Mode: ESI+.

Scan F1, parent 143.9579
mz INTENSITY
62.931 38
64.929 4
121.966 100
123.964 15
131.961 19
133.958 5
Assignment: Likely inorganic or metal-containing ion. RT 717 s.

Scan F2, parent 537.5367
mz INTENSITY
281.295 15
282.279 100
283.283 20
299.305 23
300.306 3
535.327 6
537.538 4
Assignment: Tentatively N-[2-(hexadecanoylamino)ethyl]hexadecanamide, CCCCCCCCCCCCCCCC(=O)NCCNC(=O)CCCCCCCCCCCCCCC or a related isomer (C34H68N2O2, [M+H]+). Class: Fatty Acyls. RT 717 s.
Peak assignments: m/z 281.295 C18H37N2+; m/z 282.279 C18H36NO+; m/z 299.305 C18H39N2O+; m/z 537.538 C34H69N2O2+ precursor
Candidates for C34H68N2O2 [M+H]+, with the chance of each: N-[2-(hexadecanoylamino)ethyl]hexadecanamide, CCCCCCCCCCCCCCCC(=O)NCCNC(=O)CCCCCCCCCCCCCCC 0.68; not listed 0.32

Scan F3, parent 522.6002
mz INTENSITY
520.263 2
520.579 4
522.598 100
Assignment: The ion is C36H76N+. A better scan would help confirm this. RT 721 s.

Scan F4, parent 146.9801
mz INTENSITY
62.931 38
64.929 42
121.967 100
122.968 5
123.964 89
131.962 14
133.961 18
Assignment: Likely inorganic or metal-containing ion. RT 725 s.

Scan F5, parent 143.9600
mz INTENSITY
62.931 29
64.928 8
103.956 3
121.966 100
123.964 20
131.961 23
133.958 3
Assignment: Likely inorganic or metal-containing ion. RT 735 s.

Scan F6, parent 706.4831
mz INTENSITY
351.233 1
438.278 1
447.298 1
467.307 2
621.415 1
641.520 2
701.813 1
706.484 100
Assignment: Tentative composition C37H71NO9P+. What was isolated is the M+2 isotope of that ion. RT 740 s.

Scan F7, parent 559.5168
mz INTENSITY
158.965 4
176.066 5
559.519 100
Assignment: Likely inorganic or metal-containing ion. A better scan would help confirm this. RT 747 s.

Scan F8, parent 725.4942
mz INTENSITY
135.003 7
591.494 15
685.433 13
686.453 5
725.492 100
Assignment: Tentative composition C39H73NaO8P+. What was isolated is the M+2 isotope of that ion. RT 757 s.

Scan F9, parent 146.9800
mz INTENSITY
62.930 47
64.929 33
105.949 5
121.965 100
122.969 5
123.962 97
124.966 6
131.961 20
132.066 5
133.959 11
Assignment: Likely inorganic or metal-containing ion. RT 758 s.

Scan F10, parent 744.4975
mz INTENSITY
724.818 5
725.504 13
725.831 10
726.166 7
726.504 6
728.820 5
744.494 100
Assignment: The ion is C41H72NNaO7P+. This ion alone may not settle the call. RT 765 s.

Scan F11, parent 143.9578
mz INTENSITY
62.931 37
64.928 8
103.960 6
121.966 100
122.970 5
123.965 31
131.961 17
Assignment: Likely inorganic or metal-containing ion. RT 772 s.

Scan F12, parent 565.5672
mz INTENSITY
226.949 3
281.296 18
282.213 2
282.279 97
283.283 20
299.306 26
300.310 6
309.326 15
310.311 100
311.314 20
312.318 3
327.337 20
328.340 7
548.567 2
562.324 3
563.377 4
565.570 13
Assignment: Tentatively N-[2-(hexadecanoylamino)ethyl]octadecanamide, CCCCCCCCCCCCCCCCCC(=O)NCCNC(=O)CCCCCCCCCCCCCCC or a related isomer (C36H72N2O2, [M+H]+). Class: Fatty Acyls. RT 785 s.
Peak assignments: m/z 281.296 C18H37N2+; m/z 282.279 C18H36NO+; m/z 299.306 C18H39N2O+; m/z 309.326 C20H41N2+; m/z 310.311 C20H40NO+; m/z 327.337 C20H43N2O+; m/z 565.570 C36H73N2O2+ precursor
Candidates for C36H72N2O2 [M+H]+, with the chance of each: N-[2-(hexadecanoylamino)ethyl]octadecanamide, CCCCCCCCCCCCCCCCCC(=O)NCCNC(=O)CCCCCCCCCCCCCCC 0.64; not listed 0.36

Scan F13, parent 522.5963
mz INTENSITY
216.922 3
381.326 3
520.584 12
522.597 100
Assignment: The ion is C36H76N+. RT 785 s.

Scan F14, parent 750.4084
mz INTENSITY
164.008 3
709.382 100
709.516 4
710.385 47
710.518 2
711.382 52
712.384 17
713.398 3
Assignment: Ranked ion formulas (unconfirmed): C39H60NO13+, score 0.15. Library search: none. RT 787 s.

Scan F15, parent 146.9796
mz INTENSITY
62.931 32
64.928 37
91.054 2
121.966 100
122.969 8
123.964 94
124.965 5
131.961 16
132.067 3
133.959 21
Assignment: Likely inorganic or metal-containing ion. RT 788 s.

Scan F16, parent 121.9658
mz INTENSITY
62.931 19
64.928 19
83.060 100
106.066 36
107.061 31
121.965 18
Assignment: Likely inorganic or metal-containing ion. A better scan would help confirm this. RT 789 s.

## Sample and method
Source given for the study: food metagenome
Mass spectrometer: maXis
Method: C18 reverse phase UHPLC, ESI positive, Bruker maXis impact HD
Material: Beef_steaks_and_meat_raw
Extract: ethanol-water (19:1)
Setting: solid material, frozen
Data set: GFOP - Food - Beverage - Data set 1
Keywords: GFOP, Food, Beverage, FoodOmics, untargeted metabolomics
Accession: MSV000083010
